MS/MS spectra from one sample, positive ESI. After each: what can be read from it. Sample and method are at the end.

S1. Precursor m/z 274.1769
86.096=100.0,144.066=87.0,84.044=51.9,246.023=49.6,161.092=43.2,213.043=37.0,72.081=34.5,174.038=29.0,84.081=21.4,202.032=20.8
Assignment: Tentative composition C12H24N3O4+. This spectrum alone may not be enough to confirm it. RT = 140 s.
Peak assignments: 72.081 C4H10N+; 84.044 C4H6NO+; 84.081 C5H10N+; 86.096 C5H12N+; 144.066 C6H10NO3+; 161.092 C6H13N2O3+

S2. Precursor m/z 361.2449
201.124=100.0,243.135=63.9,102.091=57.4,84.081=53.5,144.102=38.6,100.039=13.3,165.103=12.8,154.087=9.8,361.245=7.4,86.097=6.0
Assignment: Tentatively CC(=O)N(O)CCCCCNC(=O)CCC(=O)N(O)CCCCCN or a related isomer (C16H32N4O5, [M+H]+). Likely class: Fatty Acyls. RT = 140 s.
Peak assignments: 84.081 C5H10N+; 86.097 C5H12N+; 100.039 C4H6NO2+; 102.091 C5H12NO+; 144.102 C7H14NO2+; 154.087 C8H12NO2+; 165.103 C9H13N2O+; 201.124 C9H17N2O3+; 243.135 C11H19N2O4+; 361.245 precursor
Structure candidates for C16H32N4O5 [M+H]+, most likely first: CC(=O)N(O)CCCCCNC(=O)CCC(=O)N(O)CCCCCN: 0.39; other: 0.61

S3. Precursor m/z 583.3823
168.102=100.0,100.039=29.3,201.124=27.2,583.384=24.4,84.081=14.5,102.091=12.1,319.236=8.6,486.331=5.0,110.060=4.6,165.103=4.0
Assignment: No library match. No confident formula. By mass alone: 100.039 C4H6NO2+, 84.081 C5H10N+. RT = 140 s

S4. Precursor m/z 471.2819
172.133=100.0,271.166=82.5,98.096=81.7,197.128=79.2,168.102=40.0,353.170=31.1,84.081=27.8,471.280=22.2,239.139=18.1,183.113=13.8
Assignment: Tentative composition C22H39N4O7+. RT = 140 s.
Peak assignments: 84.081 C5H10N+; 98.096 C6H12N+; 168.102 C9H14NO2+; 172.133 C9H18NO2+; 183.113 C9H15N2O2+; 197.128 C10H17N2O2+; 239.139 C12H19N2O3+; 271.166 C13H23N2O4+; 353.170 C17H25N2O6+; 471.280 precursor

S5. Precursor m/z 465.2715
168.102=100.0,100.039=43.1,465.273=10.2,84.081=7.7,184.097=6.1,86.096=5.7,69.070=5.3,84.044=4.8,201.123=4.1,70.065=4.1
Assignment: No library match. Formula candidates: C23H37N4O6+, score 0.45. By mass alone: 100.039 C4H6NO2+, 86.096 C5H12N+, 84.081 C5H10N+, 69.070 C5H9+. RT = 141 s

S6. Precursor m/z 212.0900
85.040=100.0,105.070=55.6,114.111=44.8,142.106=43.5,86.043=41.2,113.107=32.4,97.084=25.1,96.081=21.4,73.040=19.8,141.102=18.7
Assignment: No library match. No confident formula. By mass alone: 105.070 C8H9+, 96.081 C6H10N+, 73.040 C2H5N2O+. RT = 141 s

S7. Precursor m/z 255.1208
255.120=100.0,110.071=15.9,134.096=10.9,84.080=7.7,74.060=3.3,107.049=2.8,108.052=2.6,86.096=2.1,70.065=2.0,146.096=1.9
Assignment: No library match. Formula candidates: C9H15N6O3+, score 0.24. By mass alone: 146.096 C10H12N+, 134.096 C9H12N+, 110.071 C5H8N3+, 107.049 C7H7O+, 86.096 C5H12N+, 84.080 C5H10N+, 74.060 C3H8NO+, 70.065 C4H8N+. RT = 141 s

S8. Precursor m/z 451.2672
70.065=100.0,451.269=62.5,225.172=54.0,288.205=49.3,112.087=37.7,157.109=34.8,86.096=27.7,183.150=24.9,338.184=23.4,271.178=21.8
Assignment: Ion C21H35N6O5+, likely [M+H]+ of C21H34N6O5; structure open. RT = 141 s.
Peak assignments: 70.065 C4H8N+; 86.096 C5H12N+; 112.087 C5H10N3+; 157.109 C6H13N4O+; 183.150 C10H19N2O+; 225.172 C11H21N4O+; 451.269 precursor
Structure candidates for C21H34N6O5 [M+H]+, most likely first: arginyl-isoleucyl-tyrosine, CCC(C)C(NC(=O)C(N)CCCNC(=N)N)C(=O)NC(Cc1ccc(O)cc1)C(=O)O: 0.16; Arg-Leu-Tyr, CC(C)CC(NC(=O)C(N)CCCN=C(N)N)C(=O)NC(Cc1ccc(O)cc1)C(=O)O: 0.09; other: 0.75

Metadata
Source: Streptomyces coelicolor
Mass spectrometer: Orbitrap ID-X
Preparation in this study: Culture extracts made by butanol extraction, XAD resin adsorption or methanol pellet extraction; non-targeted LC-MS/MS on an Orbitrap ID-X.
Extract: butanol
Method: Orbitrap ID-X LC-MS/MS
Study: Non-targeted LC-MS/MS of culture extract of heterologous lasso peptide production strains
